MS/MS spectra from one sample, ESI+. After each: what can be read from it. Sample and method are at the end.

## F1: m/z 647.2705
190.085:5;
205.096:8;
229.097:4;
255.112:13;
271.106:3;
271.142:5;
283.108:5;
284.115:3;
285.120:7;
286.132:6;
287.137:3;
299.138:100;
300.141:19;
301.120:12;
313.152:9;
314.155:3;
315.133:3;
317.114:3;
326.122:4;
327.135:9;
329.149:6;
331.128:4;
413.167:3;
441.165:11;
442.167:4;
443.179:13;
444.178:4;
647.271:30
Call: Ranked ion formulas (unconfirmed): C34H39N4O9+, score 0.12. Retention time: 5.6 min.

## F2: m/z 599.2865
148.003:5;
225.101:5 C14H13N2O+;
227.117:9 C14H15N2O+;
241.132:6 C15H17N2O+;
267.111:15 C16H15N2O2+;
282.111:13 C17H16NO3+;
285.122:58 C16H17N2O3+;
286.127:13;
297.121:4;
299.137:42 C17H19N2O3+;
300.145:18;
301.153:33 C17H21N2O3+;
302.159:6;
313.153:100 C18H21N2O3+;
314.158:24;
315.170:11;
404.200:5 C29H26NO+;
426.198:5 C23H28N3O5+;
464.284:9;
476.219:12;
477.225:8;
486.267:5;
490.215:8;
509.236:5;
564.249:6 C34H34N3O5+ (H2O + NH3 lost);
582.259:48 C34H36N3O6+ (NH3 lost);
583.261:16;
599.285:41 C34H39N4O6+ precursor
Call: [M+H]+ of C34H38N4O6; a weak lead is C=CC1=C(C)C(=Cc2[nH]c(Cc3[nH]c(C=C4NC(=O)C(C)=C4C=C)c(C)c3CCC(=O)O)c(CCC(=O)OC)c2C)NC1=O or something close to it. Estimated probability 0.51. Retention time: 5.1 min.
Ranked candidates for C34H38N4O6 [M+H]+: C=CC1=C(C)C(=Cc2[nH]c(Cc3[nH]c(C=C4NC(=O)C(C)=C4C=C)c(C)c3CCC(=O)O)c(CCC(=O)OC)c2C)NC1=O, p=0.10 | C=CC1=C(C)C(=O)NC1=Cc1[nH]c(Cc2[nH]c(C=C3NC(=O)C(C)=C3C=C)c(C)c2CCC(=O)OC)c(CCC(=O)O)c1C, p=0.04 | none of these, p=0.86

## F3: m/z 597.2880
126.023:7;
128.016:4 C5H6NOS+;
161.131:7 C12H17+;
175.149:6;
180.103:29;
181.103:8;
187.145:5;
201.169:6;
209.066:7;
211.144:4 C11H19N2O2+;
215.179:7;
253.124:5;
276.146:4;
299.138:12;
302.141:6;
313.164:7;
339.267:20;
340.264:4;
346.190:4;
354.177:5;
356.200:5;
464.283:100;
465.284:29;
466.286:6;
470.264:9;
476.203:7;
477.225:15;
582.255:4
Call: [M+NH4]+ of C26H45NO9S2; a weak lead is Taurochenodeoxycholic acid 3-sulfate, CC(CCC(=O)NCCS(=O)(=O)O)C1CCC2C3C(O)CC4CC(OS(=O)(=O)O)CCC4(C)C3CCC12C or something close to it. Estimated probability 0.66. Retention time: 5.0 min.
Ranked candidates for C26H45NO9S2 [M+NH4]+: Taurochenodeoxycholic acid 3-sulfate, CC(CCC(=O)NCCS(=O)(=O)O)C1CCC2C3C(O)CC4CC(OS(=O)(=O)O)CCC4(C)C3CCC12C, p=0.47 | taurodeoxycholic acid 3-sulfate, CC(CCC(=O)NCCS(=O)(=O)O)C1CCC2C3CCC4CC(OS(=O)(=O)O)CCC4(C)C3CC(O)C12C, p=0.09 | Taurochenodeoxycholic acid 7-sulfate, CC(CCC(=O)NCCS(=O)(=O)O)C1CCC2C3C(OS(=O)(=O)O)CC4CC(O)CCC4(C)C3CCC12C, p=0.07 | none of these, p=0.37

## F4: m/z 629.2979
148.078:3;
175.144:3;
202.082:7 C7H12N3O4+;
216.096:6 C8H14N3O4+;
226.087:5 C14H12NO2+;
243.110:6;
254.069:2;
255.115:7;
256.119:5;
271.144:3;
285.120:15;
299.137:9;
302.137:2;
311.144:5;
313.068:3;
313.154:100;
314.159:24;
315.094:4;
315.132:5;
315.164:5;
317.148:19;
318.150:3;
325.157:4;
327.169:3;
399.325:3;
510.261:3;
613.249:3
Call: Tentative composition C35H41N4O7+. Estimated probability 0.69. Retention time: 5.6 min.

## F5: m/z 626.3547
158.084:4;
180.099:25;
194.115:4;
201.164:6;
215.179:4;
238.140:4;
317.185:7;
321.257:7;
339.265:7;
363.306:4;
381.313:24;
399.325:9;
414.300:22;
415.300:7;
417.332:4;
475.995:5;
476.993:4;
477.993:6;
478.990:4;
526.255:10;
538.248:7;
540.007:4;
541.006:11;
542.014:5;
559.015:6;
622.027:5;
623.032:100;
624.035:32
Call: Ion C32H52NO11+, likely [M+H]+ of C32H51NO11; structure open. Much of the strong signal is not assigned to this ion. Retention time: 4.9 min.

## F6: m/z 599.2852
174.090:4 C11H12NO+;
225.100:8 C14H13N2O+;
227.117:11 C14H15N2O+;
239.117:6 C15H15N2O+;
241.133:5 C15H17N2O+;
267.112:20 C16H15N2O2+;
269.126:4;
281.128:4;
282.110:14;
283.114:3;
285.122:68 C16H17N2O3+;
286.126:12;
299.138:59 C17H19N2O3+;
300.144:21;
301.153:36 C17H21N2O3+;
302.157:8;
313.154:100;
314.158:20;
315.168:13;
426.200:4;
490.213:8 C31H28N3O3+;
491.216:3;
508.223:4 C31H30N3O4+ (C3H9NO2 lost);
509.229:5;
564.249:7 C34H34N3O5+ (H2O + NH3 lost);
582.259:43 C34H36N3O6+ (NH3 lost);
583.263:19;
599.286:37 C34H39N4O6+ precursor
Call: [M+H]+ of C34H38N4O6; a weak lead is C=CC1=C(C)C(=Cc2[nH]c(Cc3[nH]c(C=C4NC(=O)C(C)=C4C=C)c(C)c3CCC(=O)O)c(CCC(=O)OC)c2C)NC1=O or something close to it. Estimated probability 0.51. Retention time: 5.1 min.
Ranked candidates for C34H38N4O6 [M+H]+: C=CC1=C(C)C(=Cc2[nH]c(Cc3[nH]c(C=C4NC(=O)C(C)=C4C=C)c(C)c3CCC(=O)O)c(CCC(=O)OC)c2C)NC1=O, p=0.10 | C=CC1=C(C)C(=O)NC1=Cc1[nH]c(Cc2[nH]c(C=C3NC(=O)C(C)=C3C=C)c(C)c2CCC(=O)OC)c(CCC(=O)O)c1C, p=0.04 | none of these, p=0.86

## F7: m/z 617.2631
202.085:5 C12H12NO2+;
285.124:12;
297.123:100;
298.124:16;
299.138:26;
300.137:5;
301.120:10;
311.130:5;
313.116:49;
314.123:16 C14H20NO7+;
315.129:11;
315.167:5;
402.181:5;
413.977:5;
455.994:5;
477.995:7;
492.251:5 C28H34N3O5+;
493.200:4;
539.228:5 C31H31N4O5+ (C2H6O3 lost);
540.004:9;
543.211:5 C31H31N2O7+ (C2H6N2O lost);
553.246:5 C32H33N4O5+ (CH2O2 + H2O lost);
581.241:55 C33H33N4O6+ (2 H2O lost);
582.245:28;
599.250:79 C33H35N4O7+ (H2O lost);
600.253:29;
601.270:5;
617.263:13 C33H37N4O8+ precursor
Call: Tentative composition C33H37N4O8+. A better scan would help confirm this. Estimated probability 0.73. Retention time: 5.2 min.

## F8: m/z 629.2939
193.164:2;
195.116:2;
202.079:4;
241.130:4;
243.112:7 C14H15N2O2+;
255.113:3;
271.143:6 C16H19N2O2+;
283.142:2;
285.121:19;
286.125:5;
293.100:2;
299.139:10;
301.111:2;
311.148:2;
313.153:100;
314.155:22;
315.135:4;
316.135:2;
317.149:7;
318.153:3;
325.150:6;
327.175:2;
381.177:3;
398.313:2;
510.268:8 C32H36N3O3+;
511.238:2;
511.268:2;
613.258:2
Call: Tentative composition C35H41N4O7+. Class: Tetrapyrroles and derivatives. Estimated probability 0.69. Retention time: 5.6 min.

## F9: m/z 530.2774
119.086:9 C9H11+;
121.097:7;
147.115:12 C11H15+;
158.080:17 C7H12NO3+;
159.114:10;
161.128:10;
175.146:10 C13H19+;
189.161:8 C14H21+;
201.166:20 C12H25S+;
203.139:9;
210.110:7 C11H16NO3+;
211.147:17 C16H19+;
215.179:13;
216.181:7;
227.179:10;
229.157:14 C16H21O+;
229.195:12;
239.178:7 C18H23+;
241.193:10 C18H25+;
243.176:11;
243.210:7 C18H27+;
252.154:7;
321.258:35;
322.262:16;
339.266:56;
340.269:23;
414.299:100 C23H44NO3S+;
415.304:23
Call: [M+H]+ of C26H43NO8S; best candidate, uncertain: glycodeoxycholic acid 3-sulfate, CC(CCC(=O)NCC(=O)O)C1CCC2C3CCC4CC(OS(=O)(=O)O)CCC4(C)C3CC(O)C12C. Estimated probability 0.55. Retention time: 4.8 min.
Ranked candidates for C26H43NO8S [M+H]+: glycodeoxycholic acid 3-sulfate, CC(CCC(=O)NCC(=O)O)C1CCC2C3CCC4CC(OS(=O)(=O)O)CCC4(C)C3CC(O)C12C, p=0.55 | CC(CCC(=O)NCC(=O)O)C1CCC2C3C(O)CC4CC(OS(=O)(=O)O)CCC4(C)C3CCC12C, p=0.09 | glycochenodeoxycholic acid 7-sulfate, CC(CCC(=O)NCC(=O)O)C1CCC2C3C(OS(=O)(=O)O)CC4CC(O)CCC4(C)C3CCC12C, p=0.05 | none of these, p=0.31

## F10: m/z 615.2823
147.995:4;
180.110:8;
194.119:5 C11H16NO2+;
200.146:4;
243.111:16 C14H15N2O2+;
253.133:7 C16H17N2O+;
254.078:5;
257.122:4 C10H17N4O4+;
271.143:5 C16H19N2O2+;
285.121:58;
286.126:7;
297.116:12 C12H17N4O5+;
299.137:100;
300.140:33;
301.148:6 C12H21N4O5+;
313.110:11;
313.162:26;
314.155:11;
317.153:24 C22H21O2+;
351.130:6;
463.202:5 C30H27N2O3+;
492.226:6 C31H30N3O3+;
520.245:6 C29H34N3O6+ (C5H5NO lost);
521.214:4 C31H29N4O4+ (C3H10O3 lost);
538.244:4;
581.236:17 C33H33N4O6+ (CH6O lost);
582.244:6;
599.250:16 C33H35N4O7+ (CH4 lost)
Call: Tentative composition C34H39N4O7+. Estimated probability 0.62. Retention time: 5.2 min.

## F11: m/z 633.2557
148.074:4;
188.070:4;
190.081:5 C6H12N3O4+;
191.121:4;
205.098:6;
239.119:4 C15H15N2O+;
255.114:17;
257.129:4;
271.106:4 C15H15N2O3+;
271.143:5 C16H19N2O2+;
273.119:4;
283.106:8 C16H15N2O3+;
284.117:5 C19H14N3+;
285.115:4;
286.118:6;
287.137:5;
299.138:100;
300.140:21;
301.121:17;
327.136:9;
345.139:9;
347.124:9;
411.152:4;
427.148:15;
429.164:13;
504.275:4;
538.253:6;
633.252:23 C33H37N4O9+ precursor
Call: Tentative composition C33H37N4O9+. The call may need more than this one scan. Estimated probability 0.53. Retention time: 5.1 min.

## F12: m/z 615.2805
189.101:5 C11H13N2O+;
201.162:5 C15H21+;
211.085:5 C13H11N2O+;
219.175:5 C15H23O+;
227.179:6 C17H23+;
241.109:5 C13H13N4O+;
241.195:5 C18H25+;
243.118:5;
251.171:5 C9H23N4O4+;
253.198:8 C13H25N4O+;
255.102:6 C16H15O3+;
255.209:5;
271.147:6;
285.120:29;
286.124:8;
299.138:100 C17H19N2O3+;
300.140:29;
313.156:10;
317.147:10;
365.318:56;
366.171:5;
366.320:12;
383.330:17;
385.332:5;
398.242:9;
555.268:4;
613.314:5;
615.279:7 C34H39N4O7+ precursor
Call: Tentative composition C34H39N4O7+. A better scan would help confirm this. Estimated probability 0.66. Retention time: 5.5 min.

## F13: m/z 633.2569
190.086:5 C11H12NO2+;
205.096:8 C11H13N2O2+;
227.118:2;
229.097:3;
255.113:9;
271.109:3;
271.145:3;
273.123:3;
283.107:4;
284.116:2;
285.124:5;
286.130:7;
287.136:2;
299.138:100;
300.142:20;
301.118:11;
317.112:5;
326.125:5;
327.133:11;
328.140:2;
369.144:2;
399.153:4;
411.155:4;
427.150:14;
428.152:4;
429.167:15;
430.169:3;
633.255:35 C33H37N4O9+ precursor
Call: Tentative composition C33H37N4O9+. Estimated probability 0.66. Retention time: 5.2 min.

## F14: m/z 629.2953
104.108:6 C5H14NO+;
186.991:2;
225.099:2;
239.121:3;
241.133:3;
243.115:3;
253.132:3;
254.137:2;
255.110:3;
257.128:3;
271.145:3;
281.131:2;
285.122:19 C16H17N2O3+;
285.161:6;
286.125:4;
299.117:3;
299.142:3;
313.155:100;
314.114:2;
314.156:17;
315.098:2;
315.154:3;
316.151:2;
317.144:6 C12H21N4O6+;
327.173:2;
473.191:2
Call: Tentative composition C35H41N4O7+. Estimated probability 0.69. Retention time: 6.1 min.

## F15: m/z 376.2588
95.087:5;
126.056:5 C6H8NO2+;
131.002:7;
195.133:7;
208.144:16 C11H18N3O+;
209.128:58 C11H17N2O2+;
210.117:9;
218.128:27 C12H16N3O+;
219.111:13 C12H15N2O2+;
234.979:7;
262.256:8;
273.039:5;
275.174:16 C16H23N2O2+;
276.162:10;
284.128:5;
292.202:54;
293.186:40;
302.105:6;
302.185:58 C17H24N3O2+ (C4H10O lost);
303.182:8;
313.184:7;
358.238:7;
376.257:100 C21H34N3O3+ precursor
Call: [M+H]+ of C21H33N3O3; best candidate, uncertain: CC(C)(C)C(=O)Nc1cc(NC(=O)C(C)(C)C)cc(NC(=O)C(C)(C)C)c1. Estimated probability 0.68. Retention time: 5.5 min.
Ranked candidates for C21H33N3O3 [M+H]+: CC(C)(C)C(=O)Nc1cc(NC(=O)C(C)(C)C)cc(NC(=O)C(C)(C)C)c1, p=0.68 | none of these, p=0.32

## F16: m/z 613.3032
180.100:24;
194.078:6;
226.117:7 C10H16N3O3+;
228.121:8 C11H18NO4+;
236.106:7 C16H14NO+;
253.138:7 C9H21N2O6+;
254.137:8 C13H20NO4+;
265.140:6;
267.104:14;
285.122:14 C16H17N2O3+;
285.159:7;
299.139:98;
300.141:21;
301.156:8;
302.147:9 C16H20N3O3+;
303.126:9 C11H19N4O6+;
313.151:100;
314.158:25 C15H24NO6+;
315.173:7 C23H23O+;
317.156:8;
387.183:7;
436.190:10 C29H26NO3+;
490.198:7;
564.257:8;
596.274:33 C35H38N3O6+ (NH3 lost);
597.266:12 C34H37N4O6+ (CH4 lost);
598.279:7;
613.302:12 C35H41N4O6+ precursor
Call: Tentative composition C35H41N4O6+. Estimated probability 0.62. Retention time: 5.1 min.
Ranked candidates for C35H40N4O6 [M+H]+: C=CC1=C(C)C(=Cc2[nH]c(Cc3[nH]c(C=C4NC(=O)C(C)=C4C=C)c(C)c3CCC(=O)OC)c(CCC(=O)OC)c2C)NC1=O, p=0.23 | CCOc1c(OC)cc(-c2ccc(N3CCCN(c4ccc(-c5cc(OC)c(C(C)=O)c(OC)c5)cn4)CC3)nc2)cc1OC, p=0.07 | C=C=c1c(C)c(O)[nH]c1=Cc1[nH]c(Cc2[nH]c(C=c3[nH]c(O)c(C)c3=C=C)c(C)c2CC(C)C(=O)O)c(CC(C)C(=O)O)c1C, p=0.06 | none of these, p=0.64

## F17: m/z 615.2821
136.073:3;
162.053:2;
205.117:2;
240.119:3;
241.096:2;
241.131:2;
243.113:3;
255.111:7 C15H15N2O2+;
256.122:2;
271.137:3;
285.121:7;
297.118:5 C12H17N4O5+;
298.135:3;
299.138:14;
300.104:2;
300.138:6 C21H18NO+;
303.136:2;
311.140:3;
313.155:100;
314.158:30;
315.117:2;
315.163:6;
426.500:2;
502.230:2;
538.237:3;
538.275:2;
581.234:4 C33H33N4O6+ (CH6O lost);
599.250:3
Call: Tentative composition C34H39N4O7+. Estimated probability 0.61. Retention time: 5.1 min.

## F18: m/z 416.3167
95.088:21;
107.085:29 C8H11+;
109.101:23 C8H13+;
119.085:21 C9H11+;
121.100:28 C9H13+;
133.100:34 C10H13+;
135.115:36 C10H15+;
145.099:41 C11H13+;
147.115:45 C11H15+;
149.133:25 C11H17+;
159.116:33 C12H15+;
161.133:71 C12H17+;
173.133:25 C13H17+;
175.147:21 C13H19+;
185.135:23;
187.146:42 C14H19+;
189.160:29;
201.163:39 C15H21+;
213.163:47 C16H21+;
214.171:20;
215.180:56 C16H23+;
227.178:44 C17H23+;
229.194:44 C17H25+;
241.196:22 C18H25+;
323.273:100 C24H35+ (C2H7NO3 lost);
324.276:44;
341.282:42 C24H37O+ (C2H5NO2 lost);
342.288:23
Call: Likely Glycolithocholic acid, CC(CCC(=O)NCC(=O)O)C1CCC2C3CCC4CC(O)CCC4(C)C3CCC12C or a close isomer (C26H43NO4, [M+H-H2O]+). Estimated probability 0.88. Retention time: 5.2 min.
Ranked candidates: Glycolithocholic acid, CC(CCC(=O)NCC(=O)O)C1CCC2C3CCC4CC(O)CCC4(C)C3CCC12C as [M+H-H2O]+, p=0.31 | CC(CCC(=O)NCC(=O)O)C1CCC2C3CCC4CC=CCC4(C)C3CCC12C as [M+H]+ (in silico), p=0.03 | none of these, p=0.66

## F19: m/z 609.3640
124.076:2;
126.088:2;
164.068:2;
180.100:61 C10H14NO2+;
181.104:8;
193.118:1;
194.117:100 C11H16NO2+;
195.117:11 C15H15+;
303.167:7;
304.174:2;
315.162:2;
317.186:24;
318.185:5 C22H24NO+;
319.202:2;
357.180:8;
358.147:2;
358.188:10 C23H24N3O+;
359.194:5;
482.268:3;
483.279:2;
484.250:3;
484.285:9 C32H38NO3+;
485.277:4;
510.259:7 C28H36N3O6+ (C6H13N lost)
Call: Ion C34H49N4O6+, likely [M+H]+ of C34H48N4O6; structure open. Estimated probability 0.73. Retention time: 5.6 min.

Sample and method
Source: Homo sapiens
Mass spectrometer: maXis
Material: plasma
Project: S aureus infection biomarkers
Tags: GNPS, Metabolomics, plasma, human
